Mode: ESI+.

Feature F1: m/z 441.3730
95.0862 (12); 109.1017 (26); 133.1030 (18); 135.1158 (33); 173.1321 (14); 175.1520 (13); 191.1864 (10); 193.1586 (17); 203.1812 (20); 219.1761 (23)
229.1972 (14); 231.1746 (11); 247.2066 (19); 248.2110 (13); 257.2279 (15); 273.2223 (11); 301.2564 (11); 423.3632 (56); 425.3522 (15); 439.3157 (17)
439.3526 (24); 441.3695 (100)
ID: Losses from the precursor: H2O to 423.3632. By mass alone: 173.1321 C13H17+, 109.1017 C8H13+, 95.0862 C7H11+. No formula scored well. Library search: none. Observed at 491 s.

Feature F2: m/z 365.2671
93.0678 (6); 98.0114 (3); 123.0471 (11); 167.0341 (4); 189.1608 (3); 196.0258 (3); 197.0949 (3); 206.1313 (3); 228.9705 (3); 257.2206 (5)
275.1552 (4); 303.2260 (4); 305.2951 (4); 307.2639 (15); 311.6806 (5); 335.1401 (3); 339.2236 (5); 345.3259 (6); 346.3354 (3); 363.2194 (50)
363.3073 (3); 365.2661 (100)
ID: Best ion formula, uncertain: C20H38NaO4+. Another ion of the same compound would help confirm this. Observed at 490 s.

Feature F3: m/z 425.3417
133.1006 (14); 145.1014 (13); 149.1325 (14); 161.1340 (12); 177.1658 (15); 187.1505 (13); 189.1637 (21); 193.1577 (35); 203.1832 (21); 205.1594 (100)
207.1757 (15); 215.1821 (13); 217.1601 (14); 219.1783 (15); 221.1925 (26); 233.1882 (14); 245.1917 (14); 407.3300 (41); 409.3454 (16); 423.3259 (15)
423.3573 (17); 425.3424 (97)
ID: C29H45O2+; most likely C29H44O2 as [M+H]+. No structure assigned. Likely class: Prenol lipids. (p = 0.74). Observed at 484 s.
Peak assignments: 133.1006 C10H13+ | 145.1014 C11H13+ | 149.1325 C11H17+ | 189.1637 C14H21+ | 205.1594 C14H21O+ | 207.1757 C14H23O+ | 217.1601 C15H21O+ | 245.1917 C17H25O+ (loss of C12H20O) | 407.3300 C29H43O+ (loss of H2O) | 425.3424 precursor

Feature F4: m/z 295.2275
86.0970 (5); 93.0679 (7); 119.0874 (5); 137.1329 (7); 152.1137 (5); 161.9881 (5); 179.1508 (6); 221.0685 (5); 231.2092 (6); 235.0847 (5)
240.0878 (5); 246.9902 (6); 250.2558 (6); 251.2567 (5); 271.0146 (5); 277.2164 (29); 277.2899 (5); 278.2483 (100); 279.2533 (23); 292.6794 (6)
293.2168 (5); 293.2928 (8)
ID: Best ion formula, uncertain: C18H31O3+. Some main peaks are unassigned, so the spectrum may be mixed. Observed at 482 s.

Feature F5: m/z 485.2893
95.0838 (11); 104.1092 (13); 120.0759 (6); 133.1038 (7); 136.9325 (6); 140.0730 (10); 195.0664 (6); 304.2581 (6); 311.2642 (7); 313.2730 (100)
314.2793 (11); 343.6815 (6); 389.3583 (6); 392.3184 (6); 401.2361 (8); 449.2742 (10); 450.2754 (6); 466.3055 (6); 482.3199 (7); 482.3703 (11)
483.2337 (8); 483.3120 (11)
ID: Likely the lipid LPG 16:0 (C22H45O9P, [M+H]+). (p = 0.75). Observed at 483 s.
Peak assignments: 195.0664 C10H11O4+ | 313.2730 C19H37O3+ (loss of C3H9O6P)

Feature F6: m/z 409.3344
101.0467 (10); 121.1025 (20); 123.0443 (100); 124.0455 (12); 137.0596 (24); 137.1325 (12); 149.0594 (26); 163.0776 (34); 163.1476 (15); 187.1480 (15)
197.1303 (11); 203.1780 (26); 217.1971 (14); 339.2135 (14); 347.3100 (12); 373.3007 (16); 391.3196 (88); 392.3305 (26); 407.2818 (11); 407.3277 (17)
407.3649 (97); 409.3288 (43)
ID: C25H45O4+; most likely C25H44O4 as [M+H]+. No structure assigned. A better scan would help confirm this. (p = 0.79). Observed at 481 s.
Peak assignments: 123.0443 C7H7O2+ | 137.0596 C8H9O2+ | 137.1325 C10H17+ | 149.0594 C9H9O2+ | 163.1476 C12H19+ | 187.1480 C14H19+ | 391.3196 C25H43O3+ (loss of H2O) | 392.3305 C25H44O3+• | 409.3288 precursor

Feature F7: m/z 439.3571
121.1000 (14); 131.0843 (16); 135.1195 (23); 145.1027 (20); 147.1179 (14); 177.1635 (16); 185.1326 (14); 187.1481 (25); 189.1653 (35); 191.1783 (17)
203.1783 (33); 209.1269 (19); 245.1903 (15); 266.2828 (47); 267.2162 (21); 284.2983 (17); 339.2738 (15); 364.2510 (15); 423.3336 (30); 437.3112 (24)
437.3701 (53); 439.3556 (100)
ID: Ion formula C30H47O2+; adduct and structure open. Observed at 479 s.

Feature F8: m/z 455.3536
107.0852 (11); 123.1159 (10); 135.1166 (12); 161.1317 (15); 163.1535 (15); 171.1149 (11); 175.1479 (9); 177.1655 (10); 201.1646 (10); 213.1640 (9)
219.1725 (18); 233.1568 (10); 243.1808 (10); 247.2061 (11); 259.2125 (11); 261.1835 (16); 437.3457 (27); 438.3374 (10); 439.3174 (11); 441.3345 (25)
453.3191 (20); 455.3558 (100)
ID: Best ion formula, uncertain: C30H47O3+. Observed at 478 s.

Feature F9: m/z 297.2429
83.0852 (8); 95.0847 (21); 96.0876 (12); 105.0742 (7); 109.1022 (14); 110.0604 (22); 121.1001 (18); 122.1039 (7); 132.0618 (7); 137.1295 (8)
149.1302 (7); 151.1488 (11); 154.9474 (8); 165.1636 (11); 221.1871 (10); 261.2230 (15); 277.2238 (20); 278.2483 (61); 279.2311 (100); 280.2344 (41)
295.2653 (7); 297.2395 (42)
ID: Ion formula C18H33O3+; adduct and structure open. Observed at 491 s.

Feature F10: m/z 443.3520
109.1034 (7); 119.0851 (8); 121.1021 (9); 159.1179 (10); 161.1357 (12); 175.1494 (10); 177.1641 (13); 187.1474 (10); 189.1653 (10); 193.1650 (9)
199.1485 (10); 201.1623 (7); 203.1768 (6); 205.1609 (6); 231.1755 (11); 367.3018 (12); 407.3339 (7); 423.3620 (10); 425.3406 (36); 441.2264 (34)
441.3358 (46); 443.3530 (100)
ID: Ion formula C29H47O3+; adduct and structure open. Observed at 485 s.

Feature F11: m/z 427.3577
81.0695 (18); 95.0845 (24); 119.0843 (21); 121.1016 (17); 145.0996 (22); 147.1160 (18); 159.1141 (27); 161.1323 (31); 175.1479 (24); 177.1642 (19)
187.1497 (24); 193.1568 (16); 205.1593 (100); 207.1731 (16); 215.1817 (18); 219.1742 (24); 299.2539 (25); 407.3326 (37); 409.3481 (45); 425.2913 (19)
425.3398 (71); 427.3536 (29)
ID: Ion formula C29H47O2+; adduct and structure open. Observed at 484 s.

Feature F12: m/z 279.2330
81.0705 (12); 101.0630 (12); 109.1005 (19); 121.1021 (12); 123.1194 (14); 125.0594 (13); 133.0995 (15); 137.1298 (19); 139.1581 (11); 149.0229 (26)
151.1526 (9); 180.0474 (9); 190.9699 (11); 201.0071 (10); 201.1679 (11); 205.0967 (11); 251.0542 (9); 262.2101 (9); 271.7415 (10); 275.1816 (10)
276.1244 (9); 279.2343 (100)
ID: Ion formula C18H31O2+; adduct and structure open. A better scan would help confirm this. Observed at 492 s.

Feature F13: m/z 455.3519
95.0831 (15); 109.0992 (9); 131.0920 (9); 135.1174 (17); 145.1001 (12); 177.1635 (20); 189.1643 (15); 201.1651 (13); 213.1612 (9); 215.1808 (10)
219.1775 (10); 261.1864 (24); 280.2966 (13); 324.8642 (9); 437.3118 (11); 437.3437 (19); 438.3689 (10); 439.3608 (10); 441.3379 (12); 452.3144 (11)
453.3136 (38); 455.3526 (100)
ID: Ion formula C30H47O3+; adduct and structure open. Observed at 480 s.

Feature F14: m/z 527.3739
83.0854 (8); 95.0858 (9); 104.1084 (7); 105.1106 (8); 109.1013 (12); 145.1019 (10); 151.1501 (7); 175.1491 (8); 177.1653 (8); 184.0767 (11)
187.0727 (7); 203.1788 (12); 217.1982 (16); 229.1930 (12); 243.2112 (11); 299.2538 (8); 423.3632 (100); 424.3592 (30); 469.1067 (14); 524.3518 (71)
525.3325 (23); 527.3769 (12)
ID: Best ion formula, uncertain: C33H51O5+. Observed at 481 s.

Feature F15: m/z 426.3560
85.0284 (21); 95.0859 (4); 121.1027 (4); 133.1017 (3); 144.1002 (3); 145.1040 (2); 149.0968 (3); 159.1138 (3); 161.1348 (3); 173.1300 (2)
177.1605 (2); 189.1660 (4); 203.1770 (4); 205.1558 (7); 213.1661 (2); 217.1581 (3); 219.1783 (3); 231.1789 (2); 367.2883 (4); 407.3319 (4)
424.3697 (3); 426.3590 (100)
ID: Ion formula C25H48NO4+; adduct and structure open. A better scan would help confirm this. Observed at 491 s.

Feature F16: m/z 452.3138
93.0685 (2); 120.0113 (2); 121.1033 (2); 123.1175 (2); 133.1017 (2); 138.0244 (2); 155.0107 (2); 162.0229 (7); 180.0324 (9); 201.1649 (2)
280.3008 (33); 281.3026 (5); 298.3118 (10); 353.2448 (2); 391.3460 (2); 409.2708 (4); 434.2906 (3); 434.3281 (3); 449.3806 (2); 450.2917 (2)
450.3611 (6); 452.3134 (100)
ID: Best ion formula, uncertain: C22H47NO6P+. A better scan would help confirm this. (p = 0.81). Observed at 489 s.
Peak assignments: 123.1175 C9H15+ | 133.1017 C10H13+ | 155.0107 C3H8O5P+ | 201.1649 C15H21+ | 280.3008 C19H38N+ (loss of C3H9O6P) | 298.3118 C19H40NO+ (loss of C3H7O5P) | 353.2448 C17H38O5P+ (loss of C5H9NO) | 409.2708 C20H42O6P+ (loss of C2H5N) | 452.3134 precursor

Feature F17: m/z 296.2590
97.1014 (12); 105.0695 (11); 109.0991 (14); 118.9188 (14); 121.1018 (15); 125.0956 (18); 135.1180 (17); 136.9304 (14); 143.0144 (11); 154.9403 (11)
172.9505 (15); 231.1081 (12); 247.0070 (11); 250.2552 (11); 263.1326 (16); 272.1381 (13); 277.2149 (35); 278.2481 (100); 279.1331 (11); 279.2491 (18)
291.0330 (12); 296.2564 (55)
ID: Losses from the precursor: H2O to 278.2481. By mass alone: 135.1180 C10H15+, 121.1018 C9H13+, 97.1014 C7H13+. No formula scored well. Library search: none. Observed at 487 s.

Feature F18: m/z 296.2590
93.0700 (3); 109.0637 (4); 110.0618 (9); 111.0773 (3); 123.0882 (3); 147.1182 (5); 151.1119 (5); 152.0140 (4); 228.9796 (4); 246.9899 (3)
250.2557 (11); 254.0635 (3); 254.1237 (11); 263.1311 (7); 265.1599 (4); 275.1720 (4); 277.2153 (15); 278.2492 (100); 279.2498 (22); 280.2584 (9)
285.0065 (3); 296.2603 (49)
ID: Best ion formula, uncertain: C18H34NO2+. (p = 0.53). Observed at 484 s.
Peak assignments: 151.1119 C10H15O+ (loss of C8H19NO) | 278.2492 C18H32NO+ (loss of H2O) | 296.2603 precursor

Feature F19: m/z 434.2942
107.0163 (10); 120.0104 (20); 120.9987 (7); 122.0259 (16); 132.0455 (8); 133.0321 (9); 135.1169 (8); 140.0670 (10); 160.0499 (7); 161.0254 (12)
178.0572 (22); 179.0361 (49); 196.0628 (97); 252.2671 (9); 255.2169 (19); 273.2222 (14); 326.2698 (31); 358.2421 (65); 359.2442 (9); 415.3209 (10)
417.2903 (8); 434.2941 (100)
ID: Ion formula C22H44NO5S+; adduct and structure open. Observed at 492 s.

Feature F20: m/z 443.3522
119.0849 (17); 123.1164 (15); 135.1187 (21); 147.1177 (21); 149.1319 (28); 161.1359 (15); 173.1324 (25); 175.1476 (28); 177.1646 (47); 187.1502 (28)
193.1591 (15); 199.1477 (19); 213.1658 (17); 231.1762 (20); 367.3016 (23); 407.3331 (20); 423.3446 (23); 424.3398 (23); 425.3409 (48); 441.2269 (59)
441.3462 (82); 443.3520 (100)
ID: Ion formula C29H47O3+; adduct and structure open. Observed at 486 s.

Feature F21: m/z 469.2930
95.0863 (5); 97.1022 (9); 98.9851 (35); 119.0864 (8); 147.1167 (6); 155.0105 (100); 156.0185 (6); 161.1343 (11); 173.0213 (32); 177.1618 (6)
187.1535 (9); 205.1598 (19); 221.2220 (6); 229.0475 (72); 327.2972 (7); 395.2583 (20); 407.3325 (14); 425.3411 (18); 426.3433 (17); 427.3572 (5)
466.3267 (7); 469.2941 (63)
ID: A weak lead: LPG O-16:1, C22H45O8P, [M+H]+. (p = 0.58). Observed at 484 s.
Peak assignments: 95.0863 C7H11+ | 97.1022 C7H13+ | 98.9851 H4O4P+ | 119.0864 C9H11+ | 147.1167 C11H15+ | 155.0105 C3H8O5P+ | 173.0213 C3H10O6P+ | 205.1598 C14H21O+ | 229.0475 C6H14O7P+ | 395.2583 C19H40O6P+ (loss of C3H6O2) | 469.2941 precursor

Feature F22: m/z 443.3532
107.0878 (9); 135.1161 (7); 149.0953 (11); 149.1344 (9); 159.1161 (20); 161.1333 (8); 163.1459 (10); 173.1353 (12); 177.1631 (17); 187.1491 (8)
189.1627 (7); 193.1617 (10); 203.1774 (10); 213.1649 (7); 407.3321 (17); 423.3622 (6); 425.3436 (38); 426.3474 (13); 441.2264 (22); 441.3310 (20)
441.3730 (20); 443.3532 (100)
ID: Ion formula C29H47O3+; adduct and structure open. Observed at 484 s.

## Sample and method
Sample origin: Mus musculus
Mass spectrometer: maXis
Preparation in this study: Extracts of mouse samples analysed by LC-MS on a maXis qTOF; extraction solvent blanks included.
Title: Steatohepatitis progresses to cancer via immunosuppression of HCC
